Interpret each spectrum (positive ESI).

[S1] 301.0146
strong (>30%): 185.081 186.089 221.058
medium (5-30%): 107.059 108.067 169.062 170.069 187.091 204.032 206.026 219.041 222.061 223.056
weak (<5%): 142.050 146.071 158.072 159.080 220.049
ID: Candidate ion formulas, none certain: C10H10ClN4O3S+, score 0.14. Precursor loses SO3 to 221.058. tR 43 s.

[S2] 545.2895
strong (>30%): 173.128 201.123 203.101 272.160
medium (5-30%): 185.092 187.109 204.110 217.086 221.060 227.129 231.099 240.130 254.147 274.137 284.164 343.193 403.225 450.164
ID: [M+H]+ of C23H40N6O9; a weak lead is CC(NC(=O)C(NC(=O)C(N)C(C)O)C(C)C)C(=O)NC(C)C(=O)N1CCCC1C(=O)NC(CO)C(=O)O or something close to it. This scan alone may not settle the call. Confidence 0.50. tR 44 s.
Ranked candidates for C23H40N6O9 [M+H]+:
CC(NC(=O)C(NC(=O)C(N)C(C)O)C(C)C)C(=O)NC(C)C(=O)N1CCCC1C(=O)NC(CO)C(=O)O (33%)
not listed (67%)
Peak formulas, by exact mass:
173.128 C8H17N2O2+
185.092 C8H13N2O3+
187.109 C11H13N3+•
201.123 C9H17N2O3+
217.086 C13H13O3+
221.060 C15H9O2+
227.129 C13H15N4+
240.130 C6H18N5O5+
272.160 C12H22N3O4+
284.164 C18H22NO2+

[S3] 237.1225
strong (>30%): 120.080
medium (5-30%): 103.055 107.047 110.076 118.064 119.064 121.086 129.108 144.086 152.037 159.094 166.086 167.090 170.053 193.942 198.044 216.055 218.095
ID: Ion C12H17N2O3+, likely [M+H]+ of C12H16N2O3; structure open. Likely class: Carboxylic acids and derivatives. Confidence 0.77. tR 58 s.
Ranked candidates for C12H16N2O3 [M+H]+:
beta-Ala-Phe, NCCC(=O)NC(Cc1ccccc1)C(=O)O (21%)
Ala-phe, CC(N)C(=O)NC(Cc1ccccc1)C(=O)O (6%)
not listed (73%)
Peak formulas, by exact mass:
103.055 C8H7+ (loss of C4H10N2O3)
118.064 C8H8N+ (loss of C4H9NO3)
120.080 C8H10N+ (loss of C4H7NO3)
166.086 C9H12NO2+ (loss of C3H5NO)

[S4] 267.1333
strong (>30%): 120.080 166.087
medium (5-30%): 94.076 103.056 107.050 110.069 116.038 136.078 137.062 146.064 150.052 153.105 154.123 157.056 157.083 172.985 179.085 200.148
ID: Ion formula probably C13H19N2O4+. Much of the strong signal is not assigned to this ion. tR 60 s.

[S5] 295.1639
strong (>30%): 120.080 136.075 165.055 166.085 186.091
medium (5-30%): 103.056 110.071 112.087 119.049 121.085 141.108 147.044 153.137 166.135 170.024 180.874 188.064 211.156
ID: Ion formula probably C15H23N2O4+. Confidence 0.52. tR 67 s.
Ranked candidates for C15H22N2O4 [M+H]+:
CC(C)C(NC(=O)C(O)C(N)Cc1ccccc1)C(=O)O (16%)
not listed (84%)
Peak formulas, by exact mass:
119.049 C8H7O+ (loss of C7H16N2O3)
120.080 C8H10N+ (loss of C7H13NO4)
136.075 C8H10NO+ (loss of C7H13NO3)
147.044 C9H7O2+ (loss of C6H16N2O2)
153.137 C9H17N2+ (loss of C6H6O4)
165.055 C9H9O3+ (loss of C6H14N2O)
166.085 C9H12NO2+ (loss of C6H11NO2)
186.091 C12H12NO+ (loss of C3H11NO3)

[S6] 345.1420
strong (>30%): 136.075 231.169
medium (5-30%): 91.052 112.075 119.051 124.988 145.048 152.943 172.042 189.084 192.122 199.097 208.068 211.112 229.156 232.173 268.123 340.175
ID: Ion formula probably C18H21N2O5+. This scan alone may not settle the call. tR 71 s.

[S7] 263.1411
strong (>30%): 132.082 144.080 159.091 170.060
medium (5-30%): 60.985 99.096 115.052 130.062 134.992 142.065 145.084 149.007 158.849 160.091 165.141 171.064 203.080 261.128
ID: Unknown. tR 77 s.

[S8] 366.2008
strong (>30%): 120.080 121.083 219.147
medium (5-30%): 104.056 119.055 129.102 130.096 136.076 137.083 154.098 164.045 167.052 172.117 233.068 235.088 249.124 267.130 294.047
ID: Ion formula probably C18H28N3O5+. Confidence 0.53. tR 95 s.
Ranked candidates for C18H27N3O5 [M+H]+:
Val-Phe-Thr, CC(C)C(N)C(=O)NC(Cc1ccccc1)C(=O)NC(C(=O)O)C(C)O (9%)
Phe-Val-Thr, CC(C)C(NC(=O)C(N)Cc1ccccc1)C(=O)NC(C(=O)O)C(C)O (4%)
not listed (87%)
Peak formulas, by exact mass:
120.080 C8H10N+
129.102 C6H13N2O+
130.096 C5H12N3O+
136.076 C8H10NO+
137.083 C8H11NO+•
154.098 C7H12N3O+
164.045 C7H6N3O2+
233.068 C12H11NO4+•
249.124 C13H17N2O3+ (loss of C5H11NO2)

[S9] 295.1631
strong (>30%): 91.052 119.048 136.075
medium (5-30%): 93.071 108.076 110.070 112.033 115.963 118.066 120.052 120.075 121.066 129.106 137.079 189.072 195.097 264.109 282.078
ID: [M+H]+ of C15H22N2O4; a weak lead is H-Tyr-Ile-OH, CCC(C)C(NC(=O)C(N)Cc1ccc(O)cc1)C(=O)O or something close to it. Confidence 0.58. tR 100 s.
Peak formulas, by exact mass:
93.071 C7H9+
118.066 C8H8N+ (loss of C7H15NO4)
119.048 C8H7O+ (loss of C7H16N2O3)
136.075 C8H10NO+ (loss of C7H13NO3)

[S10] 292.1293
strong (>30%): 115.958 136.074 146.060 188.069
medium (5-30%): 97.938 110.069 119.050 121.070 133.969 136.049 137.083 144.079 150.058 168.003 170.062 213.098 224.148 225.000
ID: Ion formula probably C14H18N3O4+. This scan alone may not settle the call. tR 100 s.

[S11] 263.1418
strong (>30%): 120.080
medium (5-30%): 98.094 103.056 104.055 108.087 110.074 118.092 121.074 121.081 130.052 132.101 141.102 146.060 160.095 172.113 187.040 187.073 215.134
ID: Ion formula probably C11H23N2O3S+. The call may need more than this one scan. tR 114 s.

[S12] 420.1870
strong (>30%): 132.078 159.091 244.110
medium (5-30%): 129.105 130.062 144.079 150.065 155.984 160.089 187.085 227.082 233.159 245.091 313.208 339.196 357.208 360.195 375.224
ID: Ion formula probably C19H26N5O6+. Confidence 0.54. tR 120 s.
Peak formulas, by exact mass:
150.065 C7H8N3O+
159.091 C10H11N2+
187.085 C11H11N2O+
227.082 C13H11N2O2+ (loss of C6H15N3O4)
233.159 C9H21N4O3+ (loss of C10H5NO3)
245.091 C13H13N2O3+ (loss of C6H13N3O3)

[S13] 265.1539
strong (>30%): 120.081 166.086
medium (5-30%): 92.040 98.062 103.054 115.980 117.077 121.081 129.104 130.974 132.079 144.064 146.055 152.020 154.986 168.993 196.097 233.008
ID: Ion C14H21N2O3+, likely [M+H]+ of C14H20N2O3; structure open. Likely class: Carboxylic acids and derivatives. Confidence 0.82. tR 126 s.
Ranked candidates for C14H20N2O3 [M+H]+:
2-(5-aminopentanoylamino)-3-phenylpropanoic acid, NCCCCC(=O)NC(Cc1ccccc1)C(=O)O (20%)
2-(butan-2-ylcarbamoylamino)-3-phenylpropanoic acid, CCC(C)NC(=O)NC(Cc1ccccc1)C(=O)O (6%)
Phenamide, CC(C)(N)CC(=O)NC(Cc1ccccc1)C(=O)O (5%)
2-(butylcarbamoylamino)-3-phenylpropanoic acid, CCCCNC(=O)NC(Cc1ccccc1)C(=O)O (3%)
2-(4-aminopentanoylamino)-3-phenylpropanoic acid, CC(N)CCC(=O)NC(Cc1ccccc1)C(=O)O (3%)
not listed (63%)
Peak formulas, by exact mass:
103.054 C8H7+ (loss of C6H14N2O3)
120.081 C8H10N+ (loss of C6H11NO3)
132.079 C9H10N+ (loss of C5H11NO3)
152.020 C6H4N2O3+•
166.086 C9H12NO2+ (loss of C5H9NO)
196.097 C10H14NO3+ (loss of C4H7N)

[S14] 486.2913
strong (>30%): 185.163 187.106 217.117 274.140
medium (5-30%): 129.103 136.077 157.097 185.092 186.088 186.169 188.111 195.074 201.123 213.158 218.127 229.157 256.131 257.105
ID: Ion formula probably C22H40N5O7+. Confidence 0.52. tR 129 s.
Peak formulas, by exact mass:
129.103 C6H13N2O+
157.097 C7H13N2O2+
185.092 C8H13N2O3+
186.169 C8H20N5+
201.123 C9H17N2O3+
213.158 C11H21N2O2+
217.117 C9H17N2O4+
218.127 C12H16N3O+
229.157 C16H21O+
257.105 C18H13N2+
274.140 C11H20N3O5+

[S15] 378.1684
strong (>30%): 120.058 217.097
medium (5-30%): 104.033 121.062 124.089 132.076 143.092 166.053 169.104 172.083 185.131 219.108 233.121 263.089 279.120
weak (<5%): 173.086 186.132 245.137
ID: Candidate ion formulas, none certain: C15H28N3O6S+, score 0.11. Small ions: 143.092 C5H11N4O+, 104.033 C3H6NO3+. tR 165 s.

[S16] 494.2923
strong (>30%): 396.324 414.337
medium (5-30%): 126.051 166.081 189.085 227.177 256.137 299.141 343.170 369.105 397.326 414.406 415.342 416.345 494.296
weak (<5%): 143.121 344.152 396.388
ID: Ion formula probably C27H44NO5S+. Likely class: Steroids and steroid derivatives. Confidence 0.88. tR 187 s.
Peak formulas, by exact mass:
227.177 C17H23+
256.137 C13H22NO2S+
344.152 C16H26NO5S+ (loss of C11H18)
396.324 C27H42NO+ (loss of H2O4S)
414.337 C27H44NO2+ (loss of SO3)
494.296 precursor

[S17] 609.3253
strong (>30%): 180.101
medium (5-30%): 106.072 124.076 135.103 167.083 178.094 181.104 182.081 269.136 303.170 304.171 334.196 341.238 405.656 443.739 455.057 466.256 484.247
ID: Ion formula probably C33H45N4O7+. This scan alone may not settle the call. Confidence 0.77. tR 195 s.
Peak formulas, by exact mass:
124.076 C7H10NO+
180.101 C10H14NO2+
182.081 C9H12NO3+
269.136 C14H21O5+
303.170 C17H23N2O3+
304.171 C21H22NO+
334.196 C14H28N3O6+
341.238 C13H33N4O6+
484.247 C31H34NO4+ (loss of C2H11N3O3)

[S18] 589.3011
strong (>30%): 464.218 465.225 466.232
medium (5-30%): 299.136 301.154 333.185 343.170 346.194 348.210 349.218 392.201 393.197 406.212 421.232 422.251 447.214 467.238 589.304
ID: Ion C33H41N4O6+, likely [M+H]+ of C33H40N4O6; structure open. Confidence 0.83. tR 200 s.
Ranked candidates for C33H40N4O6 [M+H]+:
CC=C1C(=CC2=NC(=Cc3[nH]c(CC4NC(=O)C(CC)=C4C)c(C)c3CCC(=O)O)C(CCC(=O)O)=C2C)NC(=O)C1C (in silico) (13%)
not listed (87%)
Peak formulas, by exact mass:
301.154 C17H21N2O3+
333.185 C23H25O2+
343.170 C24H23O2+
346.194 C15H28N3O6+
348.210 C15H30N3O6+
349.218 C24H29O2+
392.201 C28H26NO+ (loss of C5H15N3O5)
393.197 C27H25N2O+ (loss of C6H16N2O5)
406.212 C24H28N3O3+ (loss of C9H13NO3)
421.232 C22H33N2O6+ (loss of C11H8N2)
422.251 C23H36NO6+ (loss of C10H5N3)
447.214 C28H31O5+ (loss of C5H10N4O)
465.225 C28H33O6+ (loss of C5H8N4)
466.232 C26H32N3O5+ (loss of C7H9NO)
467.238 C28H35O6+ (loss of C5H6N4)
589.304 precursor

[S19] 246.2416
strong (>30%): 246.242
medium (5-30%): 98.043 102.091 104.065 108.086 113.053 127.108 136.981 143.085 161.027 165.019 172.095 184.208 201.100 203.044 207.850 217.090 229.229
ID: Ion formula probably C14H32NO2+. Much of the strong signal is not assigned to this ion. tR 200 s.

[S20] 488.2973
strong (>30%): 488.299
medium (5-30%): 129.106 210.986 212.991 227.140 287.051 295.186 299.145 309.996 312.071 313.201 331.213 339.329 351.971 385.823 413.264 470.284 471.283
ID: Ion formula probably C26H43NNaO6+. tR 215 s.

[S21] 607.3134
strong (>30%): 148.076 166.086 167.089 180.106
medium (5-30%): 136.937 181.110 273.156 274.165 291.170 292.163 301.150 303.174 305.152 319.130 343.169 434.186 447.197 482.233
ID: Ion formula probably C33H43N4O7+. This scan alone may not settle the call. Confidence 0.84. tR 217 s.
Peak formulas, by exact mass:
166.086 C9H12NO2+
274.165 C13H24NO5+
291.170 C16H23N2O3+
292.163 C15H22N3O3+
301.150 C12H21N4O5+
303.174 C22H23O+
305.152 C21H21O2+
343.169 C24H23O2+
434.186 C30H26O3+•
447.197 C31H27O3+ (loss of C2H16N4O4)
482.233 C31H32NO4+ (loss of C2H11N3O3)

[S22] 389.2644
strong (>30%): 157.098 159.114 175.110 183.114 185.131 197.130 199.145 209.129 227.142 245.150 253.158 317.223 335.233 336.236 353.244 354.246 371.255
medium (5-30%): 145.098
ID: Ion formula C24H37O4+; adduct and structure open. This scan alone may not settle the call. Much of the strong signal is not assigned to this ion. tR 222 s.

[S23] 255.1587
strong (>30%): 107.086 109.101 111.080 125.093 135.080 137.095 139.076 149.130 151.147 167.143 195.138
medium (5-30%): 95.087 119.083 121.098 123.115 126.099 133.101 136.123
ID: Ion C14H23O4+, likely [M+H]+ of C14H22O4; structure open. Confidence 0.86. tR 239 s.
Peak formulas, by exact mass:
107.086 C8H11+ (loss of C6H12O4)
109.101 C8H13+ (loss of C6H10O4)
111.080 C7H11O+ (loss of C7H12O3)
133.101 C10H13+ (loss of C4H10O4)
135.080 C9H11O+ (loss of C5H12O3)
137.095 C9H13O+ (loss of C5H10O3)
139.076 C8H11O2+ (loss of C6H12O2)
151.147 C11H19+ (loss of C3H4O4)
167.143 C11H19O+ (loss of C3H4O3)
195.138 C12H19O2+ (loss of C2H4O2)

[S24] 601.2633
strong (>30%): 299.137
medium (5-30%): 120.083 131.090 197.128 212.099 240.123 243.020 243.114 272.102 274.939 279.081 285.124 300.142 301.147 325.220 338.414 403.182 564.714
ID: Ion formula probably C33H37N4O7+. Likely class: Tetrapyrroles and derivatives. Confidence 0.52. tR 244 s.
Peak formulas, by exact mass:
197.128 C10H17N2O2+
240.123 C12H18NO4+
243.114 C19H15+
272.102 C14H14N3O3+
279.081 C21H11O+
285.124 C16H17N2O3+
299.137 C17H19N2O3+
403.182 C28H23N2O+ (loss of C5H14N2O6)

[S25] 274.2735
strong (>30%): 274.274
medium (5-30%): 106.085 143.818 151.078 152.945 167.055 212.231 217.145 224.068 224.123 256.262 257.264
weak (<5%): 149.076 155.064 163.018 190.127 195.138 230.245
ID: Ion formula C16H36NO2+; adduct and structure open. tR 247 s.

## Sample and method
Organism or sample type: Homo sapiens
Instrument: maXis
Preparation in this study: C18 reversed-phase LC-MS/MS, positive polarity, maXis instrument.
Clinical group: inflammatory bowel disease
Method: C18 LC-MS/MS, positive mode, maXis
Material: stool
Study: IBD Biobank Stool Samples - C18-LC-MS/MS Positive Polarity
